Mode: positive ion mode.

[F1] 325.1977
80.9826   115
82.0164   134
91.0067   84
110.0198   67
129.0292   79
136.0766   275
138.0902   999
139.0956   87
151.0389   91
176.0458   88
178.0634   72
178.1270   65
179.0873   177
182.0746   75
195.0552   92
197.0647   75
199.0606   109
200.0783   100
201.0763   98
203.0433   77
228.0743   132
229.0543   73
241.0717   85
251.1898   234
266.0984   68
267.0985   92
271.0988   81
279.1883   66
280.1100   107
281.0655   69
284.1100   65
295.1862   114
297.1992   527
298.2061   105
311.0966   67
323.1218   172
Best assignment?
Neutral losses: CH2O to 295.1862. Small ions: 136.0766 C8H10NO+. Elutes at 4.2 min.

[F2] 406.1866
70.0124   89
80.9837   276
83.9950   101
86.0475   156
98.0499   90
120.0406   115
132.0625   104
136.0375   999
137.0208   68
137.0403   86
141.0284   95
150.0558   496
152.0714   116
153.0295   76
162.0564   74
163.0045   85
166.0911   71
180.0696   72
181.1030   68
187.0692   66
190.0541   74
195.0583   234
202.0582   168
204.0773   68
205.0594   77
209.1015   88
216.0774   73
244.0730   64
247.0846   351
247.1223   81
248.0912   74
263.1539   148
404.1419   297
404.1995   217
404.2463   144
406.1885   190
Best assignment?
Small ions: 152.0714 C8H10NO2+, 141.0284 C5H5N2O3+. Elutes at 3.0 min.

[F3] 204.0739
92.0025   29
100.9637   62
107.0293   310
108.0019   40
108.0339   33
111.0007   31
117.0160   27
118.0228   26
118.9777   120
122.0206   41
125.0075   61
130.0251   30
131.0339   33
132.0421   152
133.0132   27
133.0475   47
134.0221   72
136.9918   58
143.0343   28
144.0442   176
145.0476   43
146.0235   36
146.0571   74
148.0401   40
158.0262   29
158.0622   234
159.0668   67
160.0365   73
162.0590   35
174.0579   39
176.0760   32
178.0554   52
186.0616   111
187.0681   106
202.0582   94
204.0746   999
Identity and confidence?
Neutral losses: H2O to 186.0616. Elutes at 0.4 min.

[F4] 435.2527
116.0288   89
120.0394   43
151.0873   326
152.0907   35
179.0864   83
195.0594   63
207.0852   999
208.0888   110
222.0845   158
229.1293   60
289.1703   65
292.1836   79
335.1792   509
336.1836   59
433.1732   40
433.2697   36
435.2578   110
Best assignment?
Tentative formulas, best first: C20H39N2O6S+, score 0.09. Elutes at 3.7 min.

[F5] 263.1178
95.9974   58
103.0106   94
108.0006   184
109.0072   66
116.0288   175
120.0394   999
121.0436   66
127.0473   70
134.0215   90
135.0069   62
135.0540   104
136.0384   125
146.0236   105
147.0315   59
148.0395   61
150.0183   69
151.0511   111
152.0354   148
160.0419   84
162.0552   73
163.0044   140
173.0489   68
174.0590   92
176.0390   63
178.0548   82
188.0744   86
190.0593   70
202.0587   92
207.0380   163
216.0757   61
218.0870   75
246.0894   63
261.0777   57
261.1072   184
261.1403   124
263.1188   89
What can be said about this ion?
Tentative formulas, best first: C9H19N4O3S+, score 0.56. The first would be C9H18N4O3S as [M+H]+. Assuming C9H19N4O3S+: assigned ions: 246.0894 C9H16N3O3S+, 188.0744 C8H14NO2S+, 174.0590 C7H12NO2S+, 173.0489 C5H9N4OS+, 160.0419 C6H10NO2S+, 151.0511 C7H7N2O2+, 136.0384 C7H6NO2+. Elutes at 2.3 min.

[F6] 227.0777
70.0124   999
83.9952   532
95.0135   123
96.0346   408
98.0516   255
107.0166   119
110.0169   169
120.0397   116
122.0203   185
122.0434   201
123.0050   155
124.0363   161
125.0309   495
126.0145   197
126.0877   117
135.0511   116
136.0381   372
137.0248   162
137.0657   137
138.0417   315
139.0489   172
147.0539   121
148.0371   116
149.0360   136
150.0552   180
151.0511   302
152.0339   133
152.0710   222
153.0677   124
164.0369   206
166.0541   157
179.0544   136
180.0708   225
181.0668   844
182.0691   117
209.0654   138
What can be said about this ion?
Neutral losses: H2O to 209.0654. Small ions: 152.0710 C8H10NO2+. Elutes at 0.6 min.

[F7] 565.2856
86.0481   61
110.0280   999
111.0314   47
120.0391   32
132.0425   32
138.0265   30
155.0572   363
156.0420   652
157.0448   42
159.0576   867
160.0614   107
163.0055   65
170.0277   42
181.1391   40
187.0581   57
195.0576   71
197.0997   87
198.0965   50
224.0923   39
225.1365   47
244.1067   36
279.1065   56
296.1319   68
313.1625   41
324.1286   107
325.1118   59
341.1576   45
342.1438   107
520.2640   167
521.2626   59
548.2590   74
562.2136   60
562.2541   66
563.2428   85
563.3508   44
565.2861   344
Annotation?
Tentative formulas, best first: C31H41N4O4S+, score 0.10. Neutral losses: CH3NO to 520.2640. Elutes at 3.0 min.

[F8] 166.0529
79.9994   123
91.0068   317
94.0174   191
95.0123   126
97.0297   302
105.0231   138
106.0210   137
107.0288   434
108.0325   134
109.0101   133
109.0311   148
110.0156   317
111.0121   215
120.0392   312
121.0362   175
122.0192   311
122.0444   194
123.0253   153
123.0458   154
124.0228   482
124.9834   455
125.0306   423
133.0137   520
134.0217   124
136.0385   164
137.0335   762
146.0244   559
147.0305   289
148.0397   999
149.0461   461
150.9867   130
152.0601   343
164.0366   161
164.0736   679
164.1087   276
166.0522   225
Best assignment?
Neutral losses: HNCO to 123.0458. Elutes at 2.9 min.

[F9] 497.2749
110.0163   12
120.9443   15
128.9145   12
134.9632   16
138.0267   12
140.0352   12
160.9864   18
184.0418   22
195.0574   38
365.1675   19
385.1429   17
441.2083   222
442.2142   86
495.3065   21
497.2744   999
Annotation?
Neutral losses: C4H8 to 441.2083. Small ions: 140.0352 C6H6NO3+. Elutes at 5.5 min.

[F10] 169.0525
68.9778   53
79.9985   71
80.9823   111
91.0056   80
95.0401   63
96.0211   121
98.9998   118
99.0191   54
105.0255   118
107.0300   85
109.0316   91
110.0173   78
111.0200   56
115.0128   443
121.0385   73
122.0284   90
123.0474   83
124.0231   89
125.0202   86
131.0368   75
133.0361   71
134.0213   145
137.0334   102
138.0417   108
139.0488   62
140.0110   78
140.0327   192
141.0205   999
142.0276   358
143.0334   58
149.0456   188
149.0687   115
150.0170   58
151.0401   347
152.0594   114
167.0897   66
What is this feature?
Neutral losses: HF to 149.0456, C2H4 to 141.0205. Elutes at 2.8 min.

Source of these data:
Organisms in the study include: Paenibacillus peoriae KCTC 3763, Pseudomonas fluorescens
Instrument: impact HD
Study design: Bacterial strains (Paenibacillus peoriae, Pseudomonas fluorescens and an unknown Paenibacillus) were grown on ground coffee and sampled over a time course of 0 to 7 days. Coffee without inoculum serves as a matrix control.
Material: ground coffee culture extract
Time: day 7
Extract: 50% methanol in water
Data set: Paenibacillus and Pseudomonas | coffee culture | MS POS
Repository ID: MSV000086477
